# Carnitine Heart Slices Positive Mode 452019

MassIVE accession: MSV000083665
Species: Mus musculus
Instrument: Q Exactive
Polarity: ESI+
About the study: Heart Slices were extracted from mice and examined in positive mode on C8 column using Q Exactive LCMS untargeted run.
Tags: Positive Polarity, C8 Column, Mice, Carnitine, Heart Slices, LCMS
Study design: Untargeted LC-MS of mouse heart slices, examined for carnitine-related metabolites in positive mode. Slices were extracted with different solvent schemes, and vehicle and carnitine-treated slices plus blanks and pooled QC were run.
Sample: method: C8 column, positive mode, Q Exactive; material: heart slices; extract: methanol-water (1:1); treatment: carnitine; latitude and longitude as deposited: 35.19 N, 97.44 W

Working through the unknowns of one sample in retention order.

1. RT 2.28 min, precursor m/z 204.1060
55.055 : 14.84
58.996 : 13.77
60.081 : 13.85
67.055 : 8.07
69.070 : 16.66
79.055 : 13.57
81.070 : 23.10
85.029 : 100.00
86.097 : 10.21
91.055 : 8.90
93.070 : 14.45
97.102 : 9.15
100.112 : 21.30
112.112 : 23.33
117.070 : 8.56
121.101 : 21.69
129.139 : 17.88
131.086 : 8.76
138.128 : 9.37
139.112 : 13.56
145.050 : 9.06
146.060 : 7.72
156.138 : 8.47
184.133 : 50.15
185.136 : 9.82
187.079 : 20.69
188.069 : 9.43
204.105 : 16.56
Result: Ion formula probably C9H18NO2S+. The call may need more than this one scan.

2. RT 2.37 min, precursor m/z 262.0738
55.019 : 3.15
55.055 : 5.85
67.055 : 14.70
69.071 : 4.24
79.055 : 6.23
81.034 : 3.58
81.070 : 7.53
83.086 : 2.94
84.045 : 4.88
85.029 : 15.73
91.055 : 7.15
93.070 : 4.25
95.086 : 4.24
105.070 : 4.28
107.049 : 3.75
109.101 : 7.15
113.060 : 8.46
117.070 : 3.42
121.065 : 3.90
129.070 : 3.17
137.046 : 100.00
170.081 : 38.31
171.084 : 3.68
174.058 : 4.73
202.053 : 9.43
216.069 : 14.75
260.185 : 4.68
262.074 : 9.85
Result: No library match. No confident formula. Mass differences fit CH2O2 to 216.069. Small ions: 113.060 C6H9O2+, 109.101 C8H13+, 91.055 C7H7+, 85.029 C4H5O2+, 81.070 C6H9+, 79.055 C6H7+, 67.055 C5H7+, 55.055 C4H7+.

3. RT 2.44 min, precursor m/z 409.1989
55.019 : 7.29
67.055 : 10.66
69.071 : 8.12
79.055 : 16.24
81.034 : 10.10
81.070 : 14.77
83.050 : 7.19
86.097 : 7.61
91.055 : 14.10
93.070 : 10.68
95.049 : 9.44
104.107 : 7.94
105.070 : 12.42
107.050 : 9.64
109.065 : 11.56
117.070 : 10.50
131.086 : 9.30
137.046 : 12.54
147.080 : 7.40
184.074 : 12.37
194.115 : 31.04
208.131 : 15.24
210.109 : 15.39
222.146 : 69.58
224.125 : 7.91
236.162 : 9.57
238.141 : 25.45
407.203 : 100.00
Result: Ion formula probably C23H30NaO5+. Another ion of the same compound would help confirm this.

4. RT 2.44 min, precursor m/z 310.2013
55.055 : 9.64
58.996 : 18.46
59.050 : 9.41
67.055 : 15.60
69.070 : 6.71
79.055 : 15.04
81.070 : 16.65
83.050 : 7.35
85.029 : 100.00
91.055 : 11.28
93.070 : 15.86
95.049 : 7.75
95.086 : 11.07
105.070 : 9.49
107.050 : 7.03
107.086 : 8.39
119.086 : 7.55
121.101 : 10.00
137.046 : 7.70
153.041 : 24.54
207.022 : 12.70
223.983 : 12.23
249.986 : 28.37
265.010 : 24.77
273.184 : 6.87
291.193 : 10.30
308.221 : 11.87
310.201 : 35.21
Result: The ion is C17H28NO4+. This scan alone may not settle the call.

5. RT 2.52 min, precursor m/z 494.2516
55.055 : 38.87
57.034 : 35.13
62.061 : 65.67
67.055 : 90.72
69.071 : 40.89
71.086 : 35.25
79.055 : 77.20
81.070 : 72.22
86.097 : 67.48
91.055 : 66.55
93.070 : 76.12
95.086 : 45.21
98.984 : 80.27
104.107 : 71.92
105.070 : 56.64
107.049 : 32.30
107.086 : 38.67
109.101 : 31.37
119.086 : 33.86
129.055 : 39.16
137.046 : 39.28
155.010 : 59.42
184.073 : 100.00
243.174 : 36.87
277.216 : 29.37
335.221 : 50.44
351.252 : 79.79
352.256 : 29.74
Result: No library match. Formula candidates: C22H41NO9P+ (score 0.21, explains 96%). Small ions: 104.107 C5H14NO+, 93.070 C7H9+, 91.055 C7H7+, 86.097 C5H12N+, 81.070 C6H9+, 79.055 C6H7+, 67.055 C5H7+, 62.061 C2H8NO+. Often a marker: 104.107 (choline), 91.055 (benzyl or tropylium); isomers are possible.

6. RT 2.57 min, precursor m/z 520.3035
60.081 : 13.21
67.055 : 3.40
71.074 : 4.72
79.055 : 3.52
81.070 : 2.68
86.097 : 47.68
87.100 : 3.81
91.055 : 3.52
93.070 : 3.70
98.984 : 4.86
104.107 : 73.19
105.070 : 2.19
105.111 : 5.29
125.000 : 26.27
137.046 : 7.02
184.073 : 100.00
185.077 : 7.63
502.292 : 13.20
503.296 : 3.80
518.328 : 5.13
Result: Assigned ions: 184.073 C5H15NO4P+, 104.107 C5H14NO+, 86.097 C5H12N+. Tentatively the lipid LPC 17:3;O (C25H46NO8P, [M+H]+).

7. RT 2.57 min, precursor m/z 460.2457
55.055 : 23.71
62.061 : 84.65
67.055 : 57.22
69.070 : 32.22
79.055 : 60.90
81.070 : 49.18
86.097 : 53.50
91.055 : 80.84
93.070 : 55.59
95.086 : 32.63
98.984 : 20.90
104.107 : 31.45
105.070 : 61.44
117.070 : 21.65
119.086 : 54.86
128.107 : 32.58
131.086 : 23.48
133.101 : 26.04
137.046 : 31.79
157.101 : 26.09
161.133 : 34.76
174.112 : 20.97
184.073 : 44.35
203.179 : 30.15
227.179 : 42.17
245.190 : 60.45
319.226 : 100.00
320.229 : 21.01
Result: Assigned ions: 105.070 C8H9+, 91.055 C7H7+, 62.061 C2H8NO+. Ion formula probably C22H39NO7P+. Class: Glycerophospholipids.

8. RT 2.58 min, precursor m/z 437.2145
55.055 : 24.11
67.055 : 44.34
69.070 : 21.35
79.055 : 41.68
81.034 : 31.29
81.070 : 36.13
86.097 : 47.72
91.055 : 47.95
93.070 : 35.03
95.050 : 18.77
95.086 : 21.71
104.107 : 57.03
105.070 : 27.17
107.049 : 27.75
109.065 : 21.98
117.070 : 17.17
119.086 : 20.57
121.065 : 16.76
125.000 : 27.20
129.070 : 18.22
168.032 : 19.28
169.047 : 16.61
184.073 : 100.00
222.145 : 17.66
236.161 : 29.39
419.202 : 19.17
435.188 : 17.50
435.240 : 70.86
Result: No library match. No confident formula. Small ions: 104.107 C5H14NO+, 93.070 C7H9+, 91.055 C7H7+, 86.097 C5H12N+, 81.070 C6H9+, 81.034 C5H5O+, 79.055 C6H7+, 67.055 C5H7+. Often a marker: 104.107 (choline), 91.055 (benzyl or tropylium); isomers are possible.

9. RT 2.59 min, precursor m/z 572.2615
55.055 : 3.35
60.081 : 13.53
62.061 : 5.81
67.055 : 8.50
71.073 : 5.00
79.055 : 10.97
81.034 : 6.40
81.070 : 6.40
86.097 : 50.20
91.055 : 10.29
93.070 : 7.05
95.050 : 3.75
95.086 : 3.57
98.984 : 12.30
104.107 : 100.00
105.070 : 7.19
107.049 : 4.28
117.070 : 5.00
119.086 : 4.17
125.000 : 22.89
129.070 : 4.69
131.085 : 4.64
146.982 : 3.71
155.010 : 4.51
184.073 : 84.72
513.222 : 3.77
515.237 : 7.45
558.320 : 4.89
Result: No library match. Formula candidates: C32H39NNaO7+ (score 0.16, explains 93%). Small ions: 105.070 C8H9+, 104.107 C5H14NO+, 93.070 C7H9+, 91.055 C7H7+, 86.097 C5H12N+, 79.055 C6H7+, 67.055 C5H7+, 60.081 C3H10N+. Often a marker: 104.107 (choline); isomers are possible.

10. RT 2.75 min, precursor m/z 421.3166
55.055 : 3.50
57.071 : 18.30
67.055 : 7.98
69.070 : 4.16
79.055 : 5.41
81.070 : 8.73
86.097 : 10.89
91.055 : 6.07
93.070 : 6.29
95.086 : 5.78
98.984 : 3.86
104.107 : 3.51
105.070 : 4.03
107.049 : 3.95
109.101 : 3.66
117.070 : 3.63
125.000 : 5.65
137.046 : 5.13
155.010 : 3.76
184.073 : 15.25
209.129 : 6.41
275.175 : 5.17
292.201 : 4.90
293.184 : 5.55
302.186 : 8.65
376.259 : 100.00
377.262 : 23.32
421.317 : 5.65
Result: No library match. Formula candidates: C23H41N4O3+ (score 0.20, explains 67%). Small ions: 95.086 C7H11+, 93.070 C7H9+, 91.055 C7H7+, 86.097 C5H12N+, 81.070 C6H9+, 79.055 C6H7+, 67.055 C5H7+, 57.071 C4H9+.

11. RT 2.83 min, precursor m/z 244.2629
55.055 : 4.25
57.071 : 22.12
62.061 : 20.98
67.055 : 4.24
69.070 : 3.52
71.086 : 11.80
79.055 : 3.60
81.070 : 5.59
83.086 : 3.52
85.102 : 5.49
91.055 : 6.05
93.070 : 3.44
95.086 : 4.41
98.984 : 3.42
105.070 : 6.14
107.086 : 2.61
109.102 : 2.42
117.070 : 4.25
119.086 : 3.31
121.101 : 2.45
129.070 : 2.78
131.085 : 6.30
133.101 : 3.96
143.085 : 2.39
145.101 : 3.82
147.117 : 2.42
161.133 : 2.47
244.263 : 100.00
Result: Peaks explained: 71.086 C5H11+, 62.061 C2H8NO+, 57.071 C4H9+. Ion formula probably C15H34NO+.

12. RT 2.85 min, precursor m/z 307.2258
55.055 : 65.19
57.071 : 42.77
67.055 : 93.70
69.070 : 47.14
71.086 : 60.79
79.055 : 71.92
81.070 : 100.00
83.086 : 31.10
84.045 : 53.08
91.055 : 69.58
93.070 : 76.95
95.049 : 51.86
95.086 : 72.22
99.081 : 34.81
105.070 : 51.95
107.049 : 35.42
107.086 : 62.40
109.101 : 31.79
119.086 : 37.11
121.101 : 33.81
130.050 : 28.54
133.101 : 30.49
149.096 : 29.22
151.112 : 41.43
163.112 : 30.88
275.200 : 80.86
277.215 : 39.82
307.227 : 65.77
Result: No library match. No confident formula. Mass differences fit CH4O to 275.200. Small ions: 107.086 C8H11+, 95.086 C7H11+, 93.070 C7H9+, 91.055 C7H7+, 81.070 C6H9+, 79.055 C6H7+, 67.055 C5H7+, 55.055 C4H7+. Often a marker: 91.055 (benzyl or tropylium); isomers are possible.

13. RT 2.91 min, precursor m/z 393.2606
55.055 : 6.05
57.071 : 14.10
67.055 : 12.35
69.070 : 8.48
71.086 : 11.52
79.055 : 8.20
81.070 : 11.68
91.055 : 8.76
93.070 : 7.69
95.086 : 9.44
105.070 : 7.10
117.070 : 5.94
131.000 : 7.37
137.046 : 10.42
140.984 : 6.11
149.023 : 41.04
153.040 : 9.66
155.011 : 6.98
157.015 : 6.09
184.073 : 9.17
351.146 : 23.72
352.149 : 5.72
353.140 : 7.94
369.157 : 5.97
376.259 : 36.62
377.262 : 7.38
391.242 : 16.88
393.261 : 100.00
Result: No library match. No confident formula. Small ions: 95.086 C7H11+, 91.055 C7H7+, 81.070 C6H9+, 79.055 C6H7+, 71.086 C5H11+, 69.070 C5H9+, 67.055 C5H7+, 57.071 C4H9+. Often a marker: 91.055 (benzyl or tropylium); isomers are possible.

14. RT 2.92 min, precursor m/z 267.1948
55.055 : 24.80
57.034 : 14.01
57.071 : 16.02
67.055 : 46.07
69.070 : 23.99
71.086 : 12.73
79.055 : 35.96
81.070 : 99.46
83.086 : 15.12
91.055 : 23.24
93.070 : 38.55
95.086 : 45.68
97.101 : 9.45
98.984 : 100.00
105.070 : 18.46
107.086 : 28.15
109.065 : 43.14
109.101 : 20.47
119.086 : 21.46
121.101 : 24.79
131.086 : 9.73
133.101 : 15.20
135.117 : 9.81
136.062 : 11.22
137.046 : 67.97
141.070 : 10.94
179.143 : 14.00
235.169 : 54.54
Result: The ion is C16H27O3+.

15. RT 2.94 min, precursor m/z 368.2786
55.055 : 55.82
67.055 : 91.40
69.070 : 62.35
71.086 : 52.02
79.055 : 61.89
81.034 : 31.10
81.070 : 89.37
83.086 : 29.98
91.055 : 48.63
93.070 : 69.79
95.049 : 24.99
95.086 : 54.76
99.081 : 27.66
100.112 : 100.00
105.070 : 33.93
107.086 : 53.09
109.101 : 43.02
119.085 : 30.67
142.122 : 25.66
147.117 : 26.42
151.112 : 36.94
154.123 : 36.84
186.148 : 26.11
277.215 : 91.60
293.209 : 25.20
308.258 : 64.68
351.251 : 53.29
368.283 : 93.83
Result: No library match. No confident formula. Mass differences fit C2H4O2 to 308.258, C3H9NO2 to 277.215. Small ions: 100.112 C6H14N+, 95.086 C7H11+, 93.070 C7H9+, 81.070 C6H9+, 79.055 C6H7+, 69.070 C5H9+, 67.055 C5H7+, 55.055 C4H7+.

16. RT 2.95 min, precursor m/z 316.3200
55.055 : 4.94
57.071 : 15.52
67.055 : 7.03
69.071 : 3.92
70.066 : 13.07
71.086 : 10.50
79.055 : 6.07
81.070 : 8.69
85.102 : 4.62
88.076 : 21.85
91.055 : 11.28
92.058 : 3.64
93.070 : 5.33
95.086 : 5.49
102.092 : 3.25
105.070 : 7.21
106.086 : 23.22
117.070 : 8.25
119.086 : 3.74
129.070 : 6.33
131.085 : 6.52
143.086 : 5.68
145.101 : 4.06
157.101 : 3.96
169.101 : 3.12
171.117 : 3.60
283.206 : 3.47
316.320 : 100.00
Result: Main product ions: 106.086 C4H12NO2+, 88.076 C4H10NO+, 57.071 C4H9+. Ion formula probably C19H42NO2+.
Structure candidates, most likely first: Methyl stearate, CCCCCCCCCCCCCCCCCC(=O)OC as [M+NH4]+ 0.25; FA 19:0, CCCCCCCCCCCCCCCCCCC(=O)O as [M+NH4]+ 0.07; 2-[2-hydroxyethyl(pentadecyl)amino]ethanol, CCCCCCCCCCCCCCCN(CCO)CCO as [M+H]+ 0.06; something else 0.62

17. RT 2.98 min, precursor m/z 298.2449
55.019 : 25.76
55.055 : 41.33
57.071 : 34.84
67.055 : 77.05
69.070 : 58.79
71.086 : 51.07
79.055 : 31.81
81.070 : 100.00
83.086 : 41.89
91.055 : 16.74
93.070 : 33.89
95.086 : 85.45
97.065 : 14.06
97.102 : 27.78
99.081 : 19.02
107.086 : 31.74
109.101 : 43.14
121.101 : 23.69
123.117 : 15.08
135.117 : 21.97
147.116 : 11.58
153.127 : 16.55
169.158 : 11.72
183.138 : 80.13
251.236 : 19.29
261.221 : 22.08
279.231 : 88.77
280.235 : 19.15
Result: Ion formula probably C18H33O3+. The selected precursor is its M+1 isotope peak.

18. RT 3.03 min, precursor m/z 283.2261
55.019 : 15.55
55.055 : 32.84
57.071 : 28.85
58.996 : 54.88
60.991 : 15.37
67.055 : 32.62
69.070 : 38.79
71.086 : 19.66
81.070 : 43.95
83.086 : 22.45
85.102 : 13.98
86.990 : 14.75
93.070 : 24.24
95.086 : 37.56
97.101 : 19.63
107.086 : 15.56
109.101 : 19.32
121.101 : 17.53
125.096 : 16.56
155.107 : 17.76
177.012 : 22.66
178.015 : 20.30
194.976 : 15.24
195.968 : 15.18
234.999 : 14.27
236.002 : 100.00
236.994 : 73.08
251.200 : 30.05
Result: Peaks explained: 95.086 C7H11+, 81.070 C6H9+, 69.070 C5H9+, 55.055 C4H7+. The ion is C17H31O3+.

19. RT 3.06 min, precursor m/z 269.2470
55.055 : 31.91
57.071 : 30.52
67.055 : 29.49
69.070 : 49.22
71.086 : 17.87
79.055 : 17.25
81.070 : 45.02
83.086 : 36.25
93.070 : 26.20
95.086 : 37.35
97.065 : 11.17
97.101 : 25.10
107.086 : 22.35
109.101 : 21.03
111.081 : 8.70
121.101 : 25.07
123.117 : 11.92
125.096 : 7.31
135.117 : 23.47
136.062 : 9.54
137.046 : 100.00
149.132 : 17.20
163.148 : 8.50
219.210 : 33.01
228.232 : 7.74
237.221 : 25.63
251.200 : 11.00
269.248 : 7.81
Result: Main product ions: 95.086 C7H11+, 81.070 C6H9+, 69.070 C5H9+. The ion is C17H33O2+.
